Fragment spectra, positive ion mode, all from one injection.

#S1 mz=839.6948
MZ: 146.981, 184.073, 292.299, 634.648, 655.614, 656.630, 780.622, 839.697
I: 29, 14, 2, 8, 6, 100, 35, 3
label: C2H5NaO4P+, -, -, C42H84NO2+, -, -, C44H88NNaO6P+ (C3H9N lost), C47H97N2NaO6P+ (precursor)
ID: C47H97N2NaO6P+; most likely C47H97N2O6P as [M+Na]+. No structure assigned. Estimated probability 0.76. It comes off at 59.4 min.

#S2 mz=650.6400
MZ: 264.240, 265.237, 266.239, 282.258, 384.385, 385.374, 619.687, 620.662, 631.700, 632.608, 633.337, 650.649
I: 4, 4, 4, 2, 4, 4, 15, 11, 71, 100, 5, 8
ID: Tentative composition C42H84NO3+. A better scan would help confirm this. Estimated probability 0.90. It comes off at 59.5 min.

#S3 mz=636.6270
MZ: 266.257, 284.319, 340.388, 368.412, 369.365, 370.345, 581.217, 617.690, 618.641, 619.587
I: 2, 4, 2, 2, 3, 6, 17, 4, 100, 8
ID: Composition C41H82NO3+; not identified further. A better scan would help confirm this. It comes off at 59.5 min.

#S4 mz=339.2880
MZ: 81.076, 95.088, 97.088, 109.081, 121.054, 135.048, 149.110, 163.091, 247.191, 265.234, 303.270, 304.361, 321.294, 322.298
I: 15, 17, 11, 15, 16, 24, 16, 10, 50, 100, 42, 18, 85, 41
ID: Tentative composition C21H39O3+. A better scan would help confirm this. Much of the strong signal is not assigned to this ion. It comes off at 59.6 min.

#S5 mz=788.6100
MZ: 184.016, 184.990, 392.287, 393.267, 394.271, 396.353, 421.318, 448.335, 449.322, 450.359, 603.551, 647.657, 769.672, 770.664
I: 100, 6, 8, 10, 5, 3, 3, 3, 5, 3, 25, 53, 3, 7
label: C7H7NO3P+, -, -, C26H35NO2+•, -, -, -, -, -, -, C43H71O+, -, -, -
ID: Tentative composition C44H87NO8P+. A better scan would help confirm this. Estimated probability 0.57. It comes off at 59.7 min.

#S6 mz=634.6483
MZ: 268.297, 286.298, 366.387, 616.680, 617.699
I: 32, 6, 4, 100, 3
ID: Tentative composition C42H84NO2+. Much of the strong signal is not assigned to this ion. It comes off at 59.8 min.

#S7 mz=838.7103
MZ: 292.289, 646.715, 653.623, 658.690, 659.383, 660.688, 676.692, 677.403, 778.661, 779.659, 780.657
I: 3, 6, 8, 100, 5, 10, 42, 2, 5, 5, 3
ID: Composition C50H96NO8+; not identified further. A better scan would help confirm this. It comes off at 59.8 min.

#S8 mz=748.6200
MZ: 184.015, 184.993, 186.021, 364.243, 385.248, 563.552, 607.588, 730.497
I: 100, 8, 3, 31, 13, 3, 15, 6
label: C7H7NO3P+, -, -, -, C21H38O4P+, -, -, -
ID: Tentative composition C42H87NO7P+. A better scan would help confirm this. Estimated probability 0.67. It comes off at 59.8 min.

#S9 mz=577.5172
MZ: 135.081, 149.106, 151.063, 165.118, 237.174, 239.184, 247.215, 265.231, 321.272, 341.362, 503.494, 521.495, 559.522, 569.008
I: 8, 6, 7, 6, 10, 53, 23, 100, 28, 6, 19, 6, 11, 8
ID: Tentative composition C37H69O4+. A better scan would help confirm this. Much of the strong signal is not assigned to this ion. It comes off at 59.9 min.

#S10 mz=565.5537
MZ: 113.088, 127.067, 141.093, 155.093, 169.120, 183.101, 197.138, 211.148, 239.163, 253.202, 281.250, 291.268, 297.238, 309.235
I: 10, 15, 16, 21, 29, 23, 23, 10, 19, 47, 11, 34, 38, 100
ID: Tentative composition C37H73O3+. This ion alone may not settle the call. Much of the strong signal is not assigned to this ion. It comes off at 59.9 min.

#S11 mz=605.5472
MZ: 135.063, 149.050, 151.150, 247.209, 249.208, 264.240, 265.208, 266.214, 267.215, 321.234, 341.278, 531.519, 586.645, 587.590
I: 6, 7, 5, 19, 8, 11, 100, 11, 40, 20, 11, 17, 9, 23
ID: Composition C39H73O4+; not identified further. A better scan would help confirm this. It comes off at 60.0 min.

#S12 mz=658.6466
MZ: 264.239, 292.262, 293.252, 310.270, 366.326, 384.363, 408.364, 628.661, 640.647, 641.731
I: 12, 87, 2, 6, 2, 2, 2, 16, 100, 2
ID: Tentative composition C44H84NO2+. Much of the strong signal is not assigned to this ion. It comes off at 60.1 min.

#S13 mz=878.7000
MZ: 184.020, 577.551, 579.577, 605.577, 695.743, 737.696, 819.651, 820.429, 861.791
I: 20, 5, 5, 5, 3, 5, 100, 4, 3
label: -, C38H73O3+, -, -, -, -, C49H90NO6P+•, -, -
ID: Tentative composition C52H97NO7P+. A better scan would help confirm this. Estimated probability 0.58. It comes off at 60.1 min.

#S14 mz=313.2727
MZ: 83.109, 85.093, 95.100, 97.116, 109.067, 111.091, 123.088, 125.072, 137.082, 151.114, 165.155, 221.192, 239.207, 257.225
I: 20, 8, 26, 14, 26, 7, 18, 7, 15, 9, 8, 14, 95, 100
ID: Tentative composition C19H37O3+. Much of the strong signal is not assigned to this ion. It comes off at 60.1 min.

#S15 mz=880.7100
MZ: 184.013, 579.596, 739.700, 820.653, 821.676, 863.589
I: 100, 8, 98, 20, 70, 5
label: -, -, -, C49H91NO6P+ (C3H8O lost), C50H94O6P+ (C2H5NO lost), -
ID: Likely the lipid PC O-44:4 (C52H98NO7P, [M+H]+). A better scan would help confirm this. Estimated probability 0.84. It comes off at 60.2 min.

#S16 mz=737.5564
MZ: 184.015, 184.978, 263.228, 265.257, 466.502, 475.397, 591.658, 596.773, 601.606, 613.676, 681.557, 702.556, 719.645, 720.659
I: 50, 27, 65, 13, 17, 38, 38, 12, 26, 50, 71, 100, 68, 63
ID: Tentative composition C42H78N2O6P+. A better scan would help confirm this. It comes off at 60.4 min.

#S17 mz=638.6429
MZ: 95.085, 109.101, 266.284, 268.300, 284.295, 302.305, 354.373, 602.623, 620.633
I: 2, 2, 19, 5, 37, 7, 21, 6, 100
label: -, -, C18H36N+, C18H38N+, C18H38NO+, C18H40NO2+, C23H48NO+, C41H80NO+ (2 H2O lost), C41H82NO2+ (H2O lost)
ID: Likely the lipid Cer 41:0;O2 (C41H83NO3, [M+H]+). Estimated probability 0.82. It comes off at 60.4 min.

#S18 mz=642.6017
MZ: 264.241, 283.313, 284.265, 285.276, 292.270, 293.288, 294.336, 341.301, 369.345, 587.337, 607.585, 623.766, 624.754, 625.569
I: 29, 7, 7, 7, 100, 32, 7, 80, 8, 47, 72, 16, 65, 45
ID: Tentative composition C39H80NO5+. Much of the strong signal is not assigned to this ion. It comes off at 60.5 min.

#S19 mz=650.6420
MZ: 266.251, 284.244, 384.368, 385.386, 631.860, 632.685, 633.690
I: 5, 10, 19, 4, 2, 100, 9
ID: Tentative composition C42H84NO3+. It comes off at 60.5 min.

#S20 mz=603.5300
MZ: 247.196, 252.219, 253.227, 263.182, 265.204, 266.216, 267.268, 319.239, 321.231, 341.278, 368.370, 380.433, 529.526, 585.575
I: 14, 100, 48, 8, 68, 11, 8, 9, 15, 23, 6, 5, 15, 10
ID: Tentative composition C39H71O4+. A better scan would help confirm this. Much of the strong signal is not assigned to this ion. It comes off at 60.6 min.

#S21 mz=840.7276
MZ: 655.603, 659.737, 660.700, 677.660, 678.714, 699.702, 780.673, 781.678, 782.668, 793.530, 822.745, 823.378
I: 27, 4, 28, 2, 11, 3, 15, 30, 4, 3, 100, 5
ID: Tentative composition C50H98NO8+. It comes off at 60.7 min.

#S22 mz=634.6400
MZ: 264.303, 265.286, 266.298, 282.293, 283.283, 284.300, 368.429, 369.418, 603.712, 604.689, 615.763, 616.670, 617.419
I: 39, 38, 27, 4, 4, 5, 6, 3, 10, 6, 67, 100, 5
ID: Reads as inorganic or metal-containing ion. A better scan would help confirm this. Estimated probability 0.78. It comes off at 60.8 min.

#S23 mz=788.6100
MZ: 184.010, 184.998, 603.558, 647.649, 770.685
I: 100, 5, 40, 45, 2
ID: Tentative composition C44H87NO8P+. A better scan would help confirm this. It comes off at 60.8 min.

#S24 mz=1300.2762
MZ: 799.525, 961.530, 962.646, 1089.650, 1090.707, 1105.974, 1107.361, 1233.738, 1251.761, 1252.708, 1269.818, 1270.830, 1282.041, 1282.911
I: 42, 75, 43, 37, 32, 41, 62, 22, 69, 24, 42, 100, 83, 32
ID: Tentative composition C84H167N2O6+. This ion alone may not settle the call. Much of the strong signal is not assigned to this ion. It comes off at 60.9 min.

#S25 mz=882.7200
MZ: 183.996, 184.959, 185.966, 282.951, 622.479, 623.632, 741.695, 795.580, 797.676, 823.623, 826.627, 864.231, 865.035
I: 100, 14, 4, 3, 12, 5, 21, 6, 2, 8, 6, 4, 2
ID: Tentative composition C52H99NO7P+. The selected precursor is its M+2 isotope peak. It comes off at 60.9 min.

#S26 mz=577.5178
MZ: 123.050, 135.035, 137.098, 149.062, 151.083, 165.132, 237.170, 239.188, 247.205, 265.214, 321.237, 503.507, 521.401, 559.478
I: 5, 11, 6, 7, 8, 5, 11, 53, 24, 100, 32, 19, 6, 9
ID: Composition C37H69O4+; not identified further. A better scan would help confirm this. It comes off at 61.0 min.

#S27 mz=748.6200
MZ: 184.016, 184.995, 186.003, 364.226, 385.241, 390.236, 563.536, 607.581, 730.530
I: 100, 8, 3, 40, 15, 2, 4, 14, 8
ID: Ranked ion formulas (unconfirmed): C42H87NO7P+, score 0.71. Top candidate: [M+H]+ of C42H86NO7P. If C42H87NO7P+: fragments: 563.536 C37H71O3+, 184.016 C7H7NO3P+. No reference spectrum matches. It comes off at 61.0 min.

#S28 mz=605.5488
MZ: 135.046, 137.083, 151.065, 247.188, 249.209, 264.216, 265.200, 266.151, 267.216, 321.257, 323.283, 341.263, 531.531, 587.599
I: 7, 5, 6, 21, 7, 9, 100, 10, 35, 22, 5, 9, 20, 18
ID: Tentative composition C39H73O4+. A better scan would help confirm this. It comes off at 61.1 min.

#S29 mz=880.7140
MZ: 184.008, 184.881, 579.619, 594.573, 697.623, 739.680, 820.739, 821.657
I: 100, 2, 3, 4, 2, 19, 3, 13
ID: Tentative composition C52H99NO7P+. A better scan would help confirm this. Estimated probability 0.89. It comes off at 61.2 min.

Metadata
Species: Homo sapiens
Acquired on: LTQ Orbitrap Velos
Preparation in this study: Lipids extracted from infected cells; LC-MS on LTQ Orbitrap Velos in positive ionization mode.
Strain: 2B4
Method: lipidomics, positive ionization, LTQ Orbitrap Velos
Dose: MOI 5
Treatment: icSARS-CoV infection
Material: cells
Time: 72 h post-infection
Data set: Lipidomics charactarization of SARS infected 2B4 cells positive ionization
Keywords: proteomics
